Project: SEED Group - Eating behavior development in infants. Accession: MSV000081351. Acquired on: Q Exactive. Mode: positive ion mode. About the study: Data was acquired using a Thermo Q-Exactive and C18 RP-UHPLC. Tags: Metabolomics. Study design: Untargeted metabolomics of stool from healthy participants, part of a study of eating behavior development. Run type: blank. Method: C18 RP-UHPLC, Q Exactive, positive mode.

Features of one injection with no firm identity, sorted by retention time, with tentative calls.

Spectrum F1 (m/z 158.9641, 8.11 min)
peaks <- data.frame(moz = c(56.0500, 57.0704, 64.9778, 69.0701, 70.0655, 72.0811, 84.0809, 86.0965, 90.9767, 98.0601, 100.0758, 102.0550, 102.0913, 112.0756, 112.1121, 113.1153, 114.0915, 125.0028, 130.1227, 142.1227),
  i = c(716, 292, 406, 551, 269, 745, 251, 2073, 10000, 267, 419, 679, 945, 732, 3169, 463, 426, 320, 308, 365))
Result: Unassigned.

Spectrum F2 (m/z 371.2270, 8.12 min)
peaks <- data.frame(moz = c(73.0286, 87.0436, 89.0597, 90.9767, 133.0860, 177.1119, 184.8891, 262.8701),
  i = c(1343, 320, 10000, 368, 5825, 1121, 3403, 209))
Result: [M+H]+ of C16H34O9, probably Octaethylene glycol, OCCOCCOCCOCCOCCOCCOCCOCCO. Class: Organooxygen compounds.
Assigned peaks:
  73.0286 C3H5O2+
  89.0597 C4H9O2+ (*CCOCCO)
  133.0860 C6H13O3+ (*CCOCCOCCO)
  177.1119 C8H17O4+ (*CCOCCOCCOCCO)
Structure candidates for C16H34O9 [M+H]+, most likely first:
  Octaethylene glycol, OCCOCCOCCOCCOCCOCCOCCOCCO 89%
  not listed 11%

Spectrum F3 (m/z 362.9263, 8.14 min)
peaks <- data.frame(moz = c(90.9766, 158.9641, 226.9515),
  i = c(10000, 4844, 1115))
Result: Probably not a sample metabolite as such: salt cluster ion, C5H5O10Na6+.

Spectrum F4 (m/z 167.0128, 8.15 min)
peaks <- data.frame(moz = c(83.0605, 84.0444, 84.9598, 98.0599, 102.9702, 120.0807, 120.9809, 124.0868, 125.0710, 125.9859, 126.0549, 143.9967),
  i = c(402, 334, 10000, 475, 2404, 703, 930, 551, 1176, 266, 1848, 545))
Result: Probably not a sample metabolite as such: calcium adduct ion, CaC5H7N2O2+.

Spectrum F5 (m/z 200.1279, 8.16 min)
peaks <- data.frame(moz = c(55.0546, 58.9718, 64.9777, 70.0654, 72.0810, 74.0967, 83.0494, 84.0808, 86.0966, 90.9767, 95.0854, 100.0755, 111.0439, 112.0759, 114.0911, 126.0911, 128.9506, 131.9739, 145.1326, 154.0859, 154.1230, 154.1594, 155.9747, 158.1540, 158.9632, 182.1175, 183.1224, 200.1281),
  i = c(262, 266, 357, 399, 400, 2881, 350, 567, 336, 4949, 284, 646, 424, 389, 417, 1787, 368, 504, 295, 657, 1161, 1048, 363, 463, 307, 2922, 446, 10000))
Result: Ion formula C10H18NO3+; adduct and structure open.
Assigned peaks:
  55.0546 C4H7+
  70.0654 C4H8N+
  72.0810 C4H10N+
  74.0967 C4H12N+
  83.0494 C5H7O+
  84.0808 C5H10N+
  86.0966 C5H12N+
  95.0854 C7H11+
  100.0755 C5H10NO+
  111.0439 C6H7O2+ (loss of C4H11NO)
  112.0759 C6H10NO+ (loss of C4H8O2)
  114.0911 C6H12NO+ (loss of C4H6O2)
  126.0911 C7H12NO+ (loss of C3H6O2)
  154.0859 C8H12NO2+ (loss of C2H6O)
  154.1230 C9H16NO+ (loss of CH2O2)
  182.1175 C10H16NO2+ (loss of H2O)
  200.1281 precursor

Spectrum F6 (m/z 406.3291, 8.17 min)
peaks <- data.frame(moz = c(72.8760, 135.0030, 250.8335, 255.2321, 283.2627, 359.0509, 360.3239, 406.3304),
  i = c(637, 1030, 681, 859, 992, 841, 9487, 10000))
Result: Best ion formula, uncertain: C23H45NNaO3+. A better scan would help confirm this.
Assigned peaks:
  255.2321 C16H31O2+
  283.2627 C18H35O2+
  360.3239 C22H43NNaO+ (loss of CH2O2)
  406.3304 precursor
Structure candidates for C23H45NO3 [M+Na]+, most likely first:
  11-(dodecanoylamino)undecanoic acid, CCCCCCCCCCCC(=O)NCCCCCCCCCCC(=O)O 12%
  not listed 88%

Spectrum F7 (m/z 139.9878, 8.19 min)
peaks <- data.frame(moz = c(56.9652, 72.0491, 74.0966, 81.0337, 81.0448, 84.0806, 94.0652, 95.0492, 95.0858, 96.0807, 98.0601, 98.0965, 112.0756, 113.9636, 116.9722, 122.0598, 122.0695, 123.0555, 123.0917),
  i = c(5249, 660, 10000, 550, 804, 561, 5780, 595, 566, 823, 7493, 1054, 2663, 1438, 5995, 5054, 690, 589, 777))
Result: Likely inorganic or metal-containing ion. A better scan would help confirm this.

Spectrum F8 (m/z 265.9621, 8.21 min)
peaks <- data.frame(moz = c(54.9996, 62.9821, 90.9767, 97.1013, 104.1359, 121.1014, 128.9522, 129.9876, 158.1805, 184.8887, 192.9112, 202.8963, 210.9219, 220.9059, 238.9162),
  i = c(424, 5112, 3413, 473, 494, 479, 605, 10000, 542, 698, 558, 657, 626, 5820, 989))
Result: Likely inorganic or metal-containing ion.

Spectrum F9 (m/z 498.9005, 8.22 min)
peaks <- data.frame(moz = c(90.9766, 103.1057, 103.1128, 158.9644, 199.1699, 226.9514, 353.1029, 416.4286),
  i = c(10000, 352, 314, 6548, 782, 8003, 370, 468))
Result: Probably not a sample metabolite as such: salt cluster ion, C7H3O10F6Na6+.

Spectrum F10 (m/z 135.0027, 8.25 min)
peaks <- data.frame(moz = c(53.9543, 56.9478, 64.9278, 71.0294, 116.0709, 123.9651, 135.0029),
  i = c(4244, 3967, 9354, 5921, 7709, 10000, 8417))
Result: Likely inorganic or metal-containing ion.

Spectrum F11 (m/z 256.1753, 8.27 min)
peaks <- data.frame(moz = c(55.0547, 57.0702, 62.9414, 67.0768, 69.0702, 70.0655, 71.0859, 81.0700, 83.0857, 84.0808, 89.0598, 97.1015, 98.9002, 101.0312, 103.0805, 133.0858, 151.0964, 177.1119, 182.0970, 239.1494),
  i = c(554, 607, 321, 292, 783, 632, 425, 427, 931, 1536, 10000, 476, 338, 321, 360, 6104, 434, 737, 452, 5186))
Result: Likely pentaethylene glycol, OCCOCCOCCOCCOCCO or a close isomer (C10H22O6, [M+NH4]+). Class: Organooxygen compounds.
Assigned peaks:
  55.0547 C4H7+
  57.0702 C4H9+
  69.0702 C5H9+
  71.0859 C5H11+
  81.0700 C6H9+
  83.0857 C6H11+
  89.0598 C4H9O2+
  97.1015 C7H13+
  133.0858 C6H13O3+
  151.0964 C6H15O4+
  177.1119 C8H17O4+ (loss of C2H9NO2)
  239.1494 C10H23O6+ (loss of NH3)
Structure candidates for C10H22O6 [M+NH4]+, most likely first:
  pentaethylene glycol, OCCOCCOCCOCCOCCO 44%
  not listed 56%

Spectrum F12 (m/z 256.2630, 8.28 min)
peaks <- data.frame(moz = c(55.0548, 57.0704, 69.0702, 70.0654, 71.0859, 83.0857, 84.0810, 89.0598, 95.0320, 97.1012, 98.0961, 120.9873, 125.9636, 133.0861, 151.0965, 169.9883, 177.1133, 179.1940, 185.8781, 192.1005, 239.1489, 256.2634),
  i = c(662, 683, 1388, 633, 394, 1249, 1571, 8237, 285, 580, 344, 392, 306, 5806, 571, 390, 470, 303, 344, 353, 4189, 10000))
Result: Best ion formula, uncertain: C16H34NO+. A better scan would help confirm this. Much of the strong signal is not assigned to this ion.

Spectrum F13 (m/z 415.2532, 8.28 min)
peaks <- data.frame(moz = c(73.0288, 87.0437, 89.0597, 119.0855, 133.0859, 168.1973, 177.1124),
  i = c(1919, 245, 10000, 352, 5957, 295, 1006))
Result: Tentatively Nonaethylene glycol, OCCOCCOCCOCCOCCOCCOCCOCCOCCO (C18H38O10, [M+H]+).
Assigned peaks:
  73.0288 C3H5O2+
  89.0597 C4H9O2+
  133.0859 C6H13O3+
  177.1124 C8H17O4+
Structure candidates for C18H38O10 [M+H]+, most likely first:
  Nonaethylene glycol, OCCOCCOCCOCCOCCOCCOCCOCCOCCO 54%
  not listed 46%

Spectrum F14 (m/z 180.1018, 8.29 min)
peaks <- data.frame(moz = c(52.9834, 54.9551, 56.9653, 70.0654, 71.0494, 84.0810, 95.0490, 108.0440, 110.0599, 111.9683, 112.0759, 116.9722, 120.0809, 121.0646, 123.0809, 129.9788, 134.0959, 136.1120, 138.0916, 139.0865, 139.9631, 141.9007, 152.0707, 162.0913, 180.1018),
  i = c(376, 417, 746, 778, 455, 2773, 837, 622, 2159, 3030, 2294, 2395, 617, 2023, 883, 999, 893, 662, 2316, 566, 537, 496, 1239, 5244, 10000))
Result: Likely formula C10H13NO2 ([M+H]+, ion C10H14NO2+).
Assigned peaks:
  70.0654 C4H8N+
  71.0494 C4H7O+
  84.0810 C5H10N+ (loss of C5H4O2)
  95.0490 C6H7O+ (loss of C4H7NO)
  108.0440 C6H6NO+ (loss of C4H8O)
  110.0599 C6H8NO+ (loss of C4H6O)
  112.0759 C6H10NO+ (loss of C4H4O)
  120.0809 C8H10N+ (loss of C2H4O2)
  121.0646 C8H9O+ (loss of C2H5NO)
  123.0809 C8H11O+ (loss of C2H3NO)
  134.0959 C9H12N+ (loss of CH2O2)
  136.1120 C9H14N+ (loss of CO2)
  138.0916 C8H12NO+ (loss of C2H2O)
  152.0707 C8H10NO2+ (loss of C2H4)
  162.0913 C10H12NO+ (loss of H2O)
  180.1018 precursor

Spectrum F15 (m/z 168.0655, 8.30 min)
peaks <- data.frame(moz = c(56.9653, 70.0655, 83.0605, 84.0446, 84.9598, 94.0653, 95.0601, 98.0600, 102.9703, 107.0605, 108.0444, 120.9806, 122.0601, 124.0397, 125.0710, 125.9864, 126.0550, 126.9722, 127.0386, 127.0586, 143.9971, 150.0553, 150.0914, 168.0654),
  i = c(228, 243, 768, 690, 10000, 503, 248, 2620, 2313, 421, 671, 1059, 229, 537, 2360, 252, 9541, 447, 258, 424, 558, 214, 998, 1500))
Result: Ion formula C8H10NO3+; adduct and structure open.
